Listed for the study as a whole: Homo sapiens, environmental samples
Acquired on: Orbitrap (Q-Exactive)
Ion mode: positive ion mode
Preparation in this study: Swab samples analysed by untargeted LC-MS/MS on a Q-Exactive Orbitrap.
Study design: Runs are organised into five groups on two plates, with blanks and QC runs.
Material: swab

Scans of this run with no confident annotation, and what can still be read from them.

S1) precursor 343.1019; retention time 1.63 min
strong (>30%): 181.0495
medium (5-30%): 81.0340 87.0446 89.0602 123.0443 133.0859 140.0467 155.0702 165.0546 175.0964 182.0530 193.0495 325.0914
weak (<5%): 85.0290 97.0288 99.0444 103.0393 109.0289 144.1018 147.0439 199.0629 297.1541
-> [M+H-H2O]+ of C15H20O10; a weak lead is COc1cc(C(=O)OCC2OC(O)C(O)C(O)C2O)cc(OC)c1O or something close to it. Likely class: Tannins.
Ranked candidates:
COc1cc(C(=O)OCC2OC(O)C(O)C(O)C2O)cc(OC)c1O as [M+H-H2O]+, p=0.53
Benzoic acid + 1O, 2MeO, O-Hex, COc1cc(C(=O)OC2OC(CO)C(O)C(O)C2O)cc(OC)c1O as [M+H-H2O]+, p=0.09
COc1cc2cc(OC)c1OC1OC(COC2=O)C(O)C(O)C1O as [M+H]+, p=0.03
not listed, p=0.35
Annotated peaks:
325.0914: C15H17O8+ (loss of H2O)
193.0495: C10H9O4+ (loss of C5H10O5)
181.0495: C9H9O4+ (loss of C6H10O5)
175.0964: C8H15O4+ (loss of C7H4O5)
165.0546: C9H9O3+ (loss of C6H10O6)
155.0702: C8H11O3+ (loss of C7H8O6)
123.0443: C7H7O2+
109.0289: C6H5O2+
89.0602: C4H9O2+
87.0446: C4H7O2+
85.0290: C4H5O2+
81.0340: C5H5O+

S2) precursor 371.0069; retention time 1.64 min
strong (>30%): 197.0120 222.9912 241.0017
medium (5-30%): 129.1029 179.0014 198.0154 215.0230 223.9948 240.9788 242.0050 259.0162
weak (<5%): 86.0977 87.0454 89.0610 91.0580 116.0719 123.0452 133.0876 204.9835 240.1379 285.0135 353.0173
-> Likely metal adduct ion.

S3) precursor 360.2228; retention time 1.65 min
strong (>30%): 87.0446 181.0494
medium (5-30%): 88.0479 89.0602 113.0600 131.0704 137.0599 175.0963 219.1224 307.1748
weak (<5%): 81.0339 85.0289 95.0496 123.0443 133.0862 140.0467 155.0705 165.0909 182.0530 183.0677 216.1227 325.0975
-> Best ion formula, uncertain: C14H34NO9+.
Annotated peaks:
307.1748: C14H27O7+ (loss of 2 H2O + NH3)
181.0494: C9H9O4+ (loss of C5H25NO5)
175.0963: C8H15O4+ (loss of C6H19NO5)
137.0599: C8H9O2+
131.0704: C6H11O3+
113.0600: C6H9O2+
89.0602: C4H9O2+
87.0446: C4H7O2+
85.0289: C4H5O2+

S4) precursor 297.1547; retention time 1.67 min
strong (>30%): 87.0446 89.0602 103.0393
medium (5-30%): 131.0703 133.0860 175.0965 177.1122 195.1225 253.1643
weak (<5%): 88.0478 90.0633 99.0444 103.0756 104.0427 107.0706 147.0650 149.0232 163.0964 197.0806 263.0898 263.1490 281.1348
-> Reads as magnesium adduct ion (MgC17H23NO2+).

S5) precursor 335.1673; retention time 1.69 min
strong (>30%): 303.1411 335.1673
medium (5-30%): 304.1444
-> Likely formula C13H28O8 ([M+Na]+, ion C13H28NaO8+). This ion alone may not settle the call.
Annotated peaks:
335.1673: C13H28NaO8+ (precursor)
303.1411: C12H24NaO7+ (loss of CH4O)

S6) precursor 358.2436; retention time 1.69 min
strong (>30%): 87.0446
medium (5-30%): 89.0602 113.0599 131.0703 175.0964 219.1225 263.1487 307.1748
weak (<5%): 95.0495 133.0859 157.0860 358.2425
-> Best ion formula, uncertain: C15H36NO8+. This scan alone may not settle the call.
Annotated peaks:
358.2425: C15H36NO8+ (precursor)
263.1487: C12H23O6+ (loss of C3H13NO2)
175.0964: C8H15O4+ (loss of C7H21NO4)
131.0703: C6H11O3+
113.0599: C6H9O2+
89.0602: C4H9O2+
87.0446: C4H7O2+

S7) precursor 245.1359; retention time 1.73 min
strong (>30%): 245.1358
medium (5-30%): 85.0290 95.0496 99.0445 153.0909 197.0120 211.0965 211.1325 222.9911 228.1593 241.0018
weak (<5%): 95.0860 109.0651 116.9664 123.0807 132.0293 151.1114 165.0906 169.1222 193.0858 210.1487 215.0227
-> Best ion formula, uncertain: C10H22NaO5+. This ion alone may not settle the call.

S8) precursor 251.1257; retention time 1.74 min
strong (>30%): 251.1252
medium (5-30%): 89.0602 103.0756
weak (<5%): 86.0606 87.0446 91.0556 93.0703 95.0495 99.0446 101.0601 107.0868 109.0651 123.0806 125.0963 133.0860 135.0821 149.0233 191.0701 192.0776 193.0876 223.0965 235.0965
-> Likely formula C12H20O4 ([M+Na]+, ion C12H20NaO4+).

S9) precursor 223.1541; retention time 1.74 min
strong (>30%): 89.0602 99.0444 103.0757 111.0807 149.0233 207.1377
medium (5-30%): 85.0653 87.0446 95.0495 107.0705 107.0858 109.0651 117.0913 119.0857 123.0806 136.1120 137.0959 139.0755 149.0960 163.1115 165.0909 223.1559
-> Likely formula C10H22O5 ([M+H]+, ion C10H23O5+).
Annotated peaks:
223.1559: C10H23O5+ (precursor)
139.0755: C8H11O2+ (loss of C2H12O3)
137.0959: C9H13O+ (loss of CH10O4)
123.0806: C8H11O+ (loss of C2H12O4)
119.0857: C9H11+ (loss of CH12O5)
117.0913: C6H13O2+ (loss of C4H10O3)
111.0807: C7H11O+ (loss of C3H12O4)
109.0651: C7H9O+ (loss of C3H14O4)
107.0858: C8H11+ (loss of C2H12O5)
107.0705: C4H11O3+ (loss of C6H12O2)
103.0757: C5H11O2+ (loss of C5H12O3)
99.0444: C5H7O2+ (loss of C5H16O3)
95.0495: C6H7O+ (loss of C4H16O4)
89.0602: C4H9O2+ (loss of C6H14O3)
87.0446: C4H7O2+ (loss of C6H16O3)
85.0653: C5H9O+ (loss of C5H14O4)

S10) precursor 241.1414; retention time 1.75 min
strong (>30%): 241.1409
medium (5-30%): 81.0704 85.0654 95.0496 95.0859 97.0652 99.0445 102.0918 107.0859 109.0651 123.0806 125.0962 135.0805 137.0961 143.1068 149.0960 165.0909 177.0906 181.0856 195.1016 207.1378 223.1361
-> Best ion formula, uncertain: C11H22NaO4+. This scan alone may not settle the call.
Annotated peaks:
241.1409: C11H22NaO4+ (precursor)
149.0960: C10H13O+ (loss of CH9NaO3)
143.1068: C8H15O2+ (loss of C3H7NaO2)
137.0961: C9H13O+ (loss of C2H9NaO3)
135.0805: C9H11O+ (loss of C2H11NaO3)
125.0962: C8H13O+ (loss of C3H9NaO3)
123.0806: C8H11O+ (loss of C3H11NaO3)
109.0651: C7H9O+ (loss of C4H13NaO3)
107.0859: C8H11+ (loss of C3H11NaO4)
99.0445: C5H7O2+ (loss of C6H15NaO2)
97.0652: C6H9O+ (loss of C5H13NaO3)
95.0859: C7H11+ (loss of C4H11NaO4)
95.0496: C6H7O+ (loss of C5H15NaO3)
85.0654: C5H9O+ (loss of C6H13NaO3)
81.0704: C6H9+ (loss of C5H13NaO4)

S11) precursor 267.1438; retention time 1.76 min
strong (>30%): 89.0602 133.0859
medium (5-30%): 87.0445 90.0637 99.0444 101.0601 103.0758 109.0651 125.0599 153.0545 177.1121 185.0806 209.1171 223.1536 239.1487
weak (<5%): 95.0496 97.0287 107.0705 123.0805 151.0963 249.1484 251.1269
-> Likely formula C11H22O7 ([M+H]+, ion C11H23O7+).
Ranked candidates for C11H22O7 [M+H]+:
O=COCCOCCOCCOCCOCCO (in silico), p=0.20
not listed, p=0.80
Annotated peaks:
239.1487: C10H23O6+ (loss of CO)
223.1536: C10H23O5+ (loss of CO2)
185.0806: C9H13O4+ (loss of C2H10O3)
177.1121: C8H17O4+ (loss of C3H6O3)
153.0545: C8H9O3+ (loss of C3H14O4)
151.0963: C6H15O4+ (loss of C5H8O3)
125.0599: C7H9O2+ (loss of C4H14O5)
123.0805: C8H11O+ (loss of C3H12O6)
109.0651: C7H9O+ (loss of C4H14O6)
107.0705: C4H11O3+ (loss of C7H12O4)
103.0758: C5H11O2+ (loss of C6H12O5)
101.0601: C5H9O2+ (loss of C6H14O5)
99.0444: C5H7O2+ (loss of C6H16O5)
97.0287: C5H5O2+ (loss of C6H18O5)
95.0496: C6H7O+ (loss of C5H16O6)
89.0602: C4H9O2+ (loss of C7H14O5)
87.0445: C4H7O2+ (loss of C7H16O5)

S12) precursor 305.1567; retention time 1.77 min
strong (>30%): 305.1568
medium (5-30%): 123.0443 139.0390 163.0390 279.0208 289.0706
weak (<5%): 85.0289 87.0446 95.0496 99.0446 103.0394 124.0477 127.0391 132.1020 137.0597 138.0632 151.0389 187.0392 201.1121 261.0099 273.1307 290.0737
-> Likely Hexaethylene glycol, OCCOCCOCCOCCOCCOCCO (C12H26O7, [M+Na]+). Likely class: Organooxygen compounds. This ion alone may not settle the call.
Annotated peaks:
305.1568: C12H26NaO7+ (precursor)
273.1307: C11H22NaO6+ (loss of CH4O)
201.1121: C10H17O4+ (loss of C2H9NaO3)
139.0390: C7H7O3+ (loss of C5H19NaO4)
137.0597: C8H9O2+ (loss of C4H17NaO5)
127.0391: C6H7O3+ (loss of C6H19NaO4)
123.0443: C7H7O2+ (loss of C5H19NaO5)
103.0394: C4H7O3+
99.0446: C5H7O2+
95.0496: C6H7O+
87.0446: C4H7O2+
85.0289: C4H5O2+

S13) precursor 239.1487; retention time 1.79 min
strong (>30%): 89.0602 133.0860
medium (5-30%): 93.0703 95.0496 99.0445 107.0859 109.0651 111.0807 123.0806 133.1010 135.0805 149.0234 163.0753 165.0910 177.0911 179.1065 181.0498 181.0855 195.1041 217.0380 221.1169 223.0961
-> Best ion formula, uncertain: C10H23O6+.
Ranked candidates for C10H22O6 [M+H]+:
pentaethylene glycol, OCCOCCOCCOCCOCCO, p=0.43
not listed, p=0.57
Annotated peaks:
135.0805: C9H11O+ (loss of CH12O5)
123.0806: C8H11O+ (loss of C2H12O5)
111.0807: C7H11O+ (loss of C3H12O5)
109.0651: C7H9O+ (loss of C3H14O5)
107.0859: C8H11+ (loss of C2H12O6)
99.0445: C5H7O2+ (loss of C5H16O4)
95.0496: C6H7O+ (loss of C4H16O5)
93.0703: C7H9+ (loss of C3H14O6)
89.0602: C4H9O2+ (loss of C6H14O4)

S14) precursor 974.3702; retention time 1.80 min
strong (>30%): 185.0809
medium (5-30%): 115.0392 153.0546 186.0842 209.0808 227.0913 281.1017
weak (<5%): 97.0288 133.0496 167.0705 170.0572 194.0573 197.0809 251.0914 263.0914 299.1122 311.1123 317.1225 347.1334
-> Best ion formula, uncertain: C40H64NO26+.
Annotated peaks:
347.1334: C15H23O9+
281.1017: C14H17O6+
263.0914: C14H15O5+
227.0913: C11H15O5+
209.0808: C11H13O4+
197.0809: C10H13O4+
185.0809: C9H13O4+
153.0546: C8H9O3+
115.0392: C5H7O3+

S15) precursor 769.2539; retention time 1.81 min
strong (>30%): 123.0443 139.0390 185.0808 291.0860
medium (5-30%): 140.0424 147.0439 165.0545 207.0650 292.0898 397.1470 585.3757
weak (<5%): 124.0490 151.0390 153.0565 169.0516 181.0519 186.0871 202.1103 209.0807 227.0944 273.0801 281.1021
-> Best ion formula, uncertain: C35H45O19+.
Annotated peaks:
291.0860: C15H15O6+
281.1021: C14H17O6+
209.0807: C11H13O4+
207.0650: C11H11O4+
185.0808: C9H13O4+
165.0545: C9H9O3+
151.0390: C8H7O3+
147.0439: C9H7O2+
139.0390: C7H7O3+
123.0443: C7H7O2+
